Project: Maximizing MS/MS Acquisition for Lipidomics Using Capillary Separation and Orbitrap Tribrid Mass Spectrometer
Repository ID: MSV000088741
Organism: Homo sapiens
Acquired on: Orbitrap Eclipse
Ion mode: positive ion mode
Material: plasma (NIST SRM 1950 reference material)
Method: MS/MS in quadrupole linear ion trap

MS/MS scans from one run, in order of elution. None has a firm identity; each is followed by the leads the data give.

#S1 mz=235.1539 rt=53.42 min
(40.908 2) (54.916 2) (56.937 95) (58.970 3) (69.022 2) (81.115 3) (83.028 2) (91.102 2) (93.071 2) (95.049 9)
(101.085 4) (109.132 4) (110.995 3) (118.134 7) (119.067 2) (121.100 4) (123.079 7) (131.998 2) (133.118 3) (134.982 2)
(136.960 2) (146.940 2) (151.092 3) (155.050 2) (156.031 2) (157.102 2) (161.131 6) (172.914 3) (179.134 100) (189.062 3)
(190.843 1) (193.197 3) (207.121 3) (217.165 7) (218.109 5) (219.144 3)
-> No annotation.

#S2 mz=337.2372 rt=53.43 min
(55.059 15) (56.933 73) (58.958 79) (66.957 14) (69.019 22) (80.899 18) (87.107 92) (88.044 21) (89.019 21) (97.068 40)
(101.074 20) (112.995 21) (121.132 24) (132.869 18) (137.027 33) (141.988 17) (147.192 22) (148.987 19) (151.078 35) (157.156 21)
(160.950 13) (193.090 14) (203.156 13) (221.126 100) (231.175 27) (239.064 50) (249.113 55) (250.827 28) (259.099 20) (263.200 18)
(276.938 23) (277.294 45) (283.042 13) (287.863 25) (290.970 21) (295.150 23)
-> Tentative composition C20H33O4+. Much of the strong signal is not assigned to this ion.

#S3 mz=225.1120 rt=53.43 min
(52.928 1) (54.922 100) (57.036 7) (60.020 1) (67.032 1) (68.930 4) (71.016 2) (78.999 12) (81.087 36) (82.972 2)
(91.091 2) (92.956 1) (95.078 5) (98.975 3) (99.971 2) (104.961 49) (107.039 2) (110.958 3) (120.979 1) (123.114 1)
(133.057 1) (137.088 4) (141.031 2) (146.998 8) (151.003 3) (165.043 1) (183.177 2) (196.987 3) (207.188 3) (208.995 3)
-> Ion formula C12H17O4+; adduct and structure open. This scan alone may not settle the call. Much of the strong signal is not assigned to this ion.

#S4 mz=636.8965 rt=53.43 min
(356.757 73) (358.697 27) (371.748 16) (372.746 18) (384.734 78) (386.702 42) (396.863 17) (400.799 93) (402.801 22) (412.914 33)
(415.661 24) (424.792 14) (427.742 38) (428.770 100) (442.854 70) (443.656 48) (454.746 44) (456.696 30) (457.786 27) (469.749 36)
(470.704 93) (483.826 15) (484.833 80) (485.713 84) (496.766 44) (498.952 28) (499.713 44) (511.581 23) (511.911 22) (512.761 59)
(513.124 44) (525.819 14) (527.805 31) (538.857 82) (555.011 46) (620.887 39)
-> Likely inorganic or metal-containing ion. (p = 0.65)

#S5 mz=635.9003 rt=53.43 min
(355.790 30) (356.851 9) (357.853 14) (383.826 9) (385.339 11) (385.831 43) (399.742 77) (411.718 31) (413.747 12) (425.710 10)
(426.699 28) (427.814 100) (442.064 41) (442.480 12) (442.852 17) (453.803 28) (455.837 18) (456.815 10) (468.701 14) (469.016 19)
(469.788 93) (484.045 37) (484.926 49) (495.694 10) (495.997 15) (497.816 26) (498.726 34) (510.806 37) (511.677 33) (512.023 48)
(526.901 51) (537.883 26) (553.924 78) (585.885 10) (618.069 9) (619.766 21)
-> Likely inorganic or metal-containing ion. (p = 0.65)

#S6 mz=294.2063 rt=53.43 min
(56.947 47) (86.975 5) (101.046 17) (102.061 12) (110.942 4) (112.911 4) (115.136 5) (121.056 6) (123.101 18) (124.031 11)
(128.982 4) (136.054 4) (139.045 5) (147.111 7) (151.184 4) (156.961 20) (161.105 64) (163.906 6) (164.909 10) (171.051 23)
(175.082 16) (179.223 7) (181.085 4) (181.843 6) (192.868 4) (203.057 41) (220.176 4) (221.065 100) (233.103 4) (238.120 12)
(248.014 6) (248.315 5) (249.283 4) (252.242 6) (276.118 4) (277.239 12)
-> Tentative composition C17H28NO3+. Much of the strong signal is not assigned to this ion.

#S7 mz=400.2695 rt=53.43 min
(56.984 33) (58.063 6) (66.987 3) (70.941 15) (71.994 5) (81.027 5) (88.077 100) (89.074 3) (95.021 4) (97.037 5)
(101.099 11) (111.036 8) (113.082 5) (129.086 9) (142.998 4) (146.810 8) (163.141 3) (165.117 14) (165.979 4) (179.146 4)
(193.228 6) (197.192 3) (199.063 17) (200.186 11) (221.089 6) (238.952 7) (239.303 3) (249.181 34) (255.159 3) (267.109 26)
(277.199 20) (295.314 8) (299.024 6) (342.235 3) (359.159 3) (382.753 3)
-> Tentative composition C21H38NO6+.

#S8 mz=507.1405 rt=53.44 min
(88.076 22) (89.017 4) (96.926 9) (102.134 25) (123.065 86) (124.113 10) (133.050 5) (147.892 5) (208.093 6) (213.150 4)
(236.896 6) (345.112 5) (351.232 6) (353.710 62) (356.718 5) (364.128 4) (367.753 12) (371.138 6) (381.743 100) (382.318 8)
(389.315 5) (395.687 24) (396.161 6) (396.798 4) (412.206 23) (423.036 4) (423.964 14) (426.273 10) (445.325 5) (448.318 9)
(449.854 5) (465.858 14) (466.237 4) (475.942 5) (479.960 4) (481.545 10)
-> No annotation.

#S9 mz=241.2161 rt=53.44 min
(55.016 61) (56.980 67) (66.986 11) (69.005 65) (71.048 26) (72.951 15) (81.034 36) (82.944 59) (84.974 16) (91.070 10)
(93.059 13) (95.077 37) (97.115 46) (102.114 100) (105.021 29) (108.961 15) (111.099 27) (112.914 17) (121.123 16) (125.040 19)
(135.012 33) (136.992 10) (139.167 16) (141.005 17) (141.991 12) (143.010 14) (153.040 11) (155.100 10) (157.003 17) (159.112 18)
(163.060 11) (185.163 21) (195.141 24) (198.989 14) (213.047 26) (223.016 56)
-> Tentative composition C15H29O2+. Much of the strong signal is not assigned to this ion.

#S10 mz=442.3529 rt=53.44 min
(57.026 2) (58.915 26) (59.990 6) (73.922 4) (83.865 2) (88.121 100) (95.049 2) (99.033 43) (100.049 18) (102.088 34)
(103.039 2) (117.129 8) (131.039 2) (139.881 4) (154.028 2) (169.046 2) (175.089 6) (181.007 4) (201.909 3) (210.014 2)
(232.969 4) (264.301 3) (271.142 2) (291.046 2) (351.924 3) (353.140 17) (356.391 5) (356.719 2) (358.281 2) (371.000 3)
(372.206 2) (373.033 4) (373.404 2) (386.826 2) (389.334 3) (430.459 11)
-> Tentative composition C25H48NO5+. This scan alone may not settle the call. Much of the strong signal is not assigned to this ion.

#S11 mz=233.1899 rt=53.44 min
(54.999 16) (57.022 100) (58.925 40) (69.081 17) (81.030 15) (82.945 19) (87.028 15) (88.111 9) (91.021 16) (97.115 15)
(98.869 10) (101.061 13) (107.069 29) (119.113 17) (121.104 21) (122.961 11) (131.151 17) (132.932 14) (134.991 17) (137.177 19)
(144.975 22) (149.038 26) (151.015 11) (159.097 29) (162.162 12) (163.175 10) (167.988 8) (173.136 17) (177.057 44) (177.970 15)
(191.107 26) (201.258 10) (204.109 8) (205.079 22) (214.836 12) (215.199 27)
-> Tentative composition C16H25O+. Much of the strong signal is not assigned to this ion.

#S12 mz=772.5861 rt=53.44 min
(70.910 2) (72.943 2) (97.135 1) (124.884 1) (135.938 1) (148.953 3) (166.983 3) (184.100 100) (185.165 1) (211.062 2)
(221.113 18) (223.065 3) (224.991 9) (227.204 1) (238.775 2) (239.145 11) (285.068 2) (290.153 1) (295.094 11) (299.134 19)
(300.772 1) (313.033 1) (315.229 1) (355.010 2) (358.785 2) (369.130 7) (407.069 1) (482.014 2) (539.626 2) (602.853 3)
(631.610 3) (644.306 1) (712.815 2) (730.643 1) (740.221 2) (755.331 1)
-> Tentative composition C43H83NO8P+. (p = 0.54).
Assigned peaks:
  m/z 295.094 C11H20O7P+

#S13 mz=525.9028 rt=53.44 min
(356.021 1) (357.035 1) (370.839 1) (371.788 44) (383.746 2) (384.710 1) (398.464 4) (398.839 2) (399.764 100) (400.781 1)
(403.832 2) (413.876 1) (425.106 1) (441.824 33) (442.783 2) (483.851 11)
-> Likely inorganic or metal-containing ion. (p = 0.65)

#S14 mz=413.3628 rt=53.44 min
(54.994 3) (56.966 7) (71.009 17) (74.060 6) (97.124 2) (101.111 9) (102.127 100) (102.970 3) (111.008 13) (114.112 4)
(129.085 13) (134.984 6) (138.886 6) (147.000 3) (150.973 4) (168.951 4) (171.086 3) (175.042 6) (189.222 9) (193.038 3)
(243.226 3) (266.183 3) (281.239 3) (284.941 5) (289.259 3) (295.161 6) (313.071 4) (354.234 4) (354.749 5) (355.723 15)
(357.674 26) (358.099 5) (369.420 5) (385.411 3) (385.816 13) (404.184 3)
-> No annotation.

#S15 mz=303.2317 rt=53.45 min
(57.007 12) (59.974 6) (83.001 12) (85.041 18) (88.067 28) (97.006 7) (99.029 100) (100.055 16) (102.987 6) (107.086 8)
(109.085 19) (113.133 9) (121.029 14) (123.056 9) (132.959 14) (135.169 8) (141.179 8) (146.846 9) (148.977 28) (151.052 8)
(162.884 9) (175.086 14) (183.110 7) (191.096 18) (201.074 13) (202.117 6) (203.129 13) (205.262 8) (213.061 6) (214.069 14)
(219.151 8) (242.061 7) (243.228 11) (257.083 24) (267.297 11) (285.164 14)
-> Tentative composition C20H31O2+. Much of the strong signal is not assigned to this ion.
